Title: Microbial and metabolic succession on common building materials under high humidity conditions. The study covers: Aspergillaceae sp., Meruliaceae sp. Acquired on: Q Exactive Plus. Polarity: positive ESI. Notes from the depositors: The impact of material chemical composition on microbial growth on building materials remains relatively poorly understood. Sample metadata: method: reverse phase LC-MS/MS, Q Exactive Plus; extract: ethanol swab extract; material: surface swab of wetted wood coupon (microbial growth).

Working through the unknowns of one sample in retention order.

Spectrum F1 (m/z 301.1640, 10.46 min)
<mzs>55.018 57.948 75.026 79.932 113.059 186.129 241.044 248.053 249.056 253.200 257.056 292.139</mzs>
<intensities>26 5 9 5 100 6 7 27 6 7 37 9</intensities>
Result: Ion formula probably C15H25O6+.
Annotated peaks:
  55.018 C3H3O+
  113.059 C6H9O2+
Chance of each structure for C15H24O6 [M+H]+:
  2-[2-(2-prop-2-enoyloxypropoxy)propoxy]propyl prop-2-enoate, C=CC(=O)OCC(C)OCC(C)OCC(C)OC(=O)C=C (0.33)
  C=CC(=O)OCC(C)OCC(C)OC(C)COC(=O)C=C (0.14)
  C=CC(=O)OC(C)COCC(C)OCC(C)OC(=O)C=C (0.09)
  3-[3-(3-prop-2-enoyloxypropoxy)propoxy]propyl prop-2-enoate, C=CC(=O)OCCCOCCCOCCCOC(=O)C=C (0.03)
  something else (0.41)

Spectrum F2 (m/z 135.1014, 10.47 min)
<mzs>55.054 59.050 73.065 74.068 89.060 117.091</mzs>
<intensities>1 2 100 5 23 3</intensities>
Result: [M+H]+ of C6H14O3, probably 2-(2-Ethoxyethoxy)ethanol, CCOCCOCCO. Class: Organooxygen compounds.
Annotated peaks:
  73.065 C4H9O+ (*CCOCC)
  89.060 C4H9O2+ loss of C2H6O
Chance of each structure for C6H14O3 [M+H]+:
  2-(2-Ethoxyethoxy)ethanol, CCOCCOCCO (0.80)
  something else (0.20)

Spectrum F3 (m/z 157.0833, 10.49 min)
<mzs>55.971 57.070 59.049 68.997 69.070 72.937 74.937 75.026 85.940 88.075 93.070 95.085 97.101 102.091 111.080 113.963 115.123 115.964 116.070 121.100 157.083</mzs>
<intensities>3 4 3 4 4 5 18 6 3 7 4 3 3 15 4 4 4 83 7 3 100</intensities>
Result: Fragments with one fitting formula: 116.070 C5H10NO2+, 88.075 C4H10NO+.

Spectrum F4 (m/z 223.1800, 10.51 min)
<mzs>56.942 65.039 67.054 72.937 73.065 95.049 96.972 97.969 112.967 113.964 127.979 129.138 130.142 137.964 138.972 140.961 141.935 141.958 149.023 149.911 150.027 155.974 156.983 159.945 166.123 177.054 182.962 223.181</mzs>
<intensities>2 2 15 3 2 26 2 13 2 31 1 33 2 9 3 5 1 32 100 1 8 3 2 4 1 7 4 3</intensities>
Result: Ion formula probably C13H23N2O+. The call may need more than this one scan. Much of the strong signal is not assigned to this ion.

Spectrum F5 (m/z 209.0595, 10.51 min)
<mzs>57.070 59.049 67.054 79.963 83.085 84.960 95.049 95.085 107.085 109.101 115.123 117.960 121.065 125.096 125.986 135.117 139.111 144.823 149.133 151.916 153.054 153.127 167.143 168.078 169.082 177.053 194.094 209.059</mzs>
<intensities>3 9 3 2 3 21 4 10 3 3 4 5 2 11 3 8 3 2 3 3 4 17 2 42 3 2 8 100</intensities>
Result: Fragments with one fitting formula: 67.054 C5H7+, 59.049 C3H7O+, 57.070 C4H9+.

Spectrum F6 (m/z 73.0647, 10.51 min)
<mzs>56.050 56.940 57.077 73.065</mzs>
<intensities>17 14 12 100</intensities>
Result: Likely formula C4H8O ([M+H]+, ion C4H9O+).

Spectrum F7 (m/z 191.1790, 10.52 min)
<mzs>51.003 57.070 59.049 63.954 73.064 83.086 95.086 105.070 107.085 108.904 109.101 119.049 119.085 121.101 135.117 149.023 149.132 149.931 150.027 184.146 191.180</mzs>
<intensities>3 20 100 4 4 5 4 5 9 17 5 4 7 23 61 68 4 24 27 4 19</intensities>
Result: Ion formula probably C14H23+. This scan alone may not settle the call. Much of the strong signal is not assigned to this ion.

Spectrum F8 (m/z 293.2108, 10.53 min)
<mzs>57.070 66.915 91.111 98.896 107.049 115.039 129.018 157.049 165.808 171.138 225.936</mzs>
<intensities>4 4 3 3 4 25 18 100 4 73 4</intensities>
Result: Composition C18H29O3+; not identified further. This scan alone may not settle the call. Much of the strong signal is not assigned to this ion.

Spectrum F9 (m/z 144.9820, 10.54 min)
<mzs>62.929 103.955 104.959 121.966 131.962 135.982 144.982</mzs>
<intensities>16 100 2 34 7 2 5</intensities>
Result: Reads as inorganic or metal-containing ion.

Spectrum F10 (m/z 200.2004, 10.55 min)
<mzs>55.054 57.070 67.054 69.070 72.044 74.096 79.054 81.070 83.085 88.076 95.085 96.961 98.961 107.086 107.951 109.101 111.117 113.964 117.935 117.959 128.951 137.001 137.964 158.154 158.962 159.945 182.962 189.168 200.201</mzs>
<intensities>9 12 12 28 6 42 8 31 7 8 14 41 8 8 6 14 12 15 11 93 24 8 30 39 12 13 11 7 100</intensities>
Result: Likely formula C12H25NO ([M+H]+, ion C12H26NO+).

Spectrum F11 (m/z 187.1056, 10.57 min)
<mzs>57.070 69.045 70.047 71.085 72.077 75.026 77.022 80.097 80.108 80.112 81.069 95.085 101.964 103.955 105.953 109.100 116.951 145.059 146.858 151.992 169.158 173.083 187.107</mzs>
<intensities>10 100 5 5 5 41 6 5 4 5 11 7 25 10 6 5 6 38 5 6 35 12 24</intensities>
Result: Neutral losses: C3H6 to 145.059. Fragments with one fitting formula: 81.069 C6H9+, 57.070 C4H9+.

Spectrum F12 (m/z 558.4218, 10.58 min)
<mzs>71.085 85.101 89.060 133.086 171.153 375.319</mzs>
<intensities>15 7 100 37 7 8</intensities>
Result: [M+NH4]+ of C27H56O10; best candidate, uncertain: CCCCCCCCCOCCOCCOCCOCCOCCOCCOCCOCCOCCO. Class: Organooxygen compounds.
Annotated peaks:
  71.085 C5H11+
  85.101 C6H13+
  89.060 C4H9O2+
  133.086 C6H13O3+
Chance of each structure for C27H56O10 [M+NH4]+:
  CCCCCCCCCOCCOCCOCCOCCOCCOCCOCCOCCOCCO (0.53)
  something else (0.47)

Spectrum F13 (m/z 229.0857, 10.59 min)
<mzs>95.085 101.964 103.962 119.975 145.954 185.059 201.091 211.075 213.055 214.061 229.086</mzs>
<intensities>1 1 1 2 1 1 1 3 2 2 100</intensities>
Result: [M+H]+ of C14H12O3; best candidate, uncertain: Xanthyletin, CC1(C)C=Cc2cc3ccc(=O)oc3cc2O1.

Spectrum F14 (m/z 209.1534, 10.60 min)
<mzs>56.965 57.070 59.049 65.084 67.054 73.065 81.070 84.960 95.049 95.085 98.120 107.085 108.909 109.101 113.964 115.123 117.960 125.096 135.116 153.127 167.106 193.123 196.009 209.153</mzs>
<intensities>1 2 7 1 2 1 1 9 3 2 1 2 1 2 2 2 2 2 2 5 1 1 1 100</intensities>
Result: Ion formula probably C13H21O2+.
Annotated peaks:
  57.070 C4H9+
  59.049 C3H7O+
  67.054 C5H7+
  73.065 C4H9O+
  81.070 C6H9+
  95.049 C6H7O+
  95.085 C7H11+
  107.085 C8H11+
  109.101 C8H13+
  125.096 C8H13O+ loss of C5H8O
  135.116 C10H15+ loss of C3H6O2
  153.127 C10H17O+ loss of C3H4O
  167.106 C10H15O2+ loss of C3H6
  193.123 C12H17O2+ loss of CH4
  209.153 precursor

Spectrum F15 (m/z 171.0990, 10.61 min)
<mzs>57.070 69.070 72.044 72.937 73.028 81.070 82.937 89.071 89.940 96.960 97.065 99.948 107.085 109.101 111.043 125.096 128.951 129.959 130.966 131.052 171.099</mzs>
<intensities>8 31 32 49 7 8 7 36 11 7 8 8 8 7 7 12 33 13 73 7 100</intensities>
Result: Fragments with one fitting formula: 97.065 C6H9O+, 57.070 C4H9+.

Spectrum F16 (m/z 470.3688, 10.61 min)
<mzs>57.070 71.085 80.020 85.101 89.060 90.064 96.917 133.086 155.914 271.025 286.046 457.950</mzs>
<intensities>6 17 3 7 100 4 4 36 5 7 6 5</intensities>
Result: Tentatively CCCCCCCCCOCCOCCOCCOCCOCCOCCOCCO or a related isomer (C23H48O8, [M+NH4]+). Class: Organooxygen compounds.
Annotated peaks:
  57.070 C4H9+
  71.085 C5H11+
  85.101 C6H13+
  89.060 C4H9O2+
  133.086 C6H13O3+
Chance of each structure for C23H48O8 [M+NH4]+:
  CCCCCCCCCOCCOCCOCCOCCOCCOCCOCCO (0.41)
  CCC(C)CCCCCOCCOCCOCCOCCOCCOCCOCCO (in silico) (0.03)
  CC(C)CCCCCCOCCOCCOCCOCCOCCOCCOCCO (in silico) (0.03)
  something else (0.53)
